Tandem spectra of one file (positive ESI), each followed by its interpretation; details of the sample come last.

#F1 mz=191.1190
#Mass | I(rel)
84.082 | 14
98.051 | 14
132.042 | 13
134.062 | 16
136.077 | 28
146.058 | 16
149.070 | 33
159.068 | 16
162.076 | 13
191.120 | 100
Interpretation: Not annotated. RT 188 s.

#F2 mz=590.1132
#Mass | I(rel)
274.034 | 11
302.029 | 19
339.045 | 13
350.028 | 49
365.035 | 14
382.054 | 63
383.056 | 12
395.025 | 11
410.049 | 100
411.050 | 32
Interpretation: Mass differences fit C6H12O6 to 410.049. Tentative formulas, best first: C18H30N3O15P2+, score 0.31. RT 195 s.

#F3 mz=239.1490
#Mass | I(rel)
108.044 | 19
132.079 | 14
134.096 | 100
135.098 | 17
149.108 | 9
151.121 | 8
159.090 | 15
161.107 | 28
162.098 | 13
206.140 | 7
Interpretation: By mass alone: 161.107 C10H13N2+, 134.096 C9H12N+. RT 200 s.

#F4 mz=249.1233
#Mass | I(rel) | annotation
132.083 | 13 | 
145.074 | 44 | 
163.042 | 13 | 
163.123 | 23 | C10H15N2+ (loss of C3H2O3)
172.100 | 17 | C11H12N2+•
173.106 | 14 | 
185.108 | 14 | 
229.132 | 13 | 
231.113 | 100 | C13H15N2O2+ (loss of H2O)
232.119 | 13 | 
Interpretation: Tentative composition C13H17N2O3+. Estimated probability 0.83. RT 202 s.
Chance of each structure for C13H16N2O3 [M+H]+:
  Cyclic 3-hydroxymelatonin, COc1ccc2c(c1)C1(O)CCN(C(C)=O)C1N2, p=0.06
  COC(=O)c1cc(C)c2nc(CC(C)O)[nH]c2c1 (in silico), p=0.04
  CCC(O)c1nc2c(C)cc(C(=O)OC)cc2[nH]1 (in silico), p=0.03
  other, p=0.87

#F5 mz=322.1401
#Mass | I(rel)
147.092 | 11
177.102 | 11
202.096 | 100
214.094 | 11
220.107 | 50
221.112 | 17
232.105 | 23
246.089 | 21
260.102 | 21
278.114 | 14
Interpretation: By mass alone: 147.092 C9H11N2+. Tentative formulas, best first: C15H20N3O5+, score 0.20. RT 202 s.

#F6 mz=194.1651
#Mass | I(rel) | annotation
107.059 | 9 | 
121.075 | 46 | C7H9N2+ (loss of C4H11N)
122.083 | 100 | C7H10N2+•
123.087 | 14 | 
133.075 | 14 | 
135.091 | 32 | C8H11N2+ (loss of C3H9N)
139.085 | 7 | 
149.107 | 7 | C9H13N2+ (loss of C2H7N)
177.138 | 60 | C11H17N2+ (loss of NH3)
178.141 | 9 | 
Interpretation: C11H20N3+; most likely C11H19N3 as [M+H]+. No structure assigned. Class: Diazines. Estimated probability 0.86. RT 205 s.

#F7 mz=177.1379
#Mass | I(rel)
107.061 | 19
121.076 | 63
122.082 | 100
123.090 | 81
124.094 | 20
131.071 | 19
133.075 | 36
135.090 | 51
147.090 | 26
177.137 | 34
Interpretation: Tentative composition C11H17N2+. This ion alone may not settle the call. Some main peaks are unassigned, so the spectrum may be mixed. RT 205 s.

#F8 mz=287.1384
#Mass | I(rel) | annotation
87.043 | 5 | 
114.101 | 7 | 
159.092 | 35 | C10H11N2+ (loss of C6H8O3)
161.109 | 4 | 
173.104 | 5 | 
201.102 | 100 | C12H13N2O+ (loss of C4H6O2)
202.104 | 15 | 
203.110 | 4 | 
214.107 | 4 | 
287.139 | 47 | precursor
Interpretation: C16H19N2O3+; most likely C16H18N2O3 as [M+H]+. No structure assigned. This scan alone may not settle the call. Estimated probability 0.76. RT 208 s.

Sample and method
Organism: Solanum tuberosum
Mass spectrometer: maXis Impact
Sample metadata: flesh color: Purple; material: potato tuber; method: C18 reversed-phase, positive polarity, maXis Impact; treatment: Fries; strain: Purple Majesty
Study: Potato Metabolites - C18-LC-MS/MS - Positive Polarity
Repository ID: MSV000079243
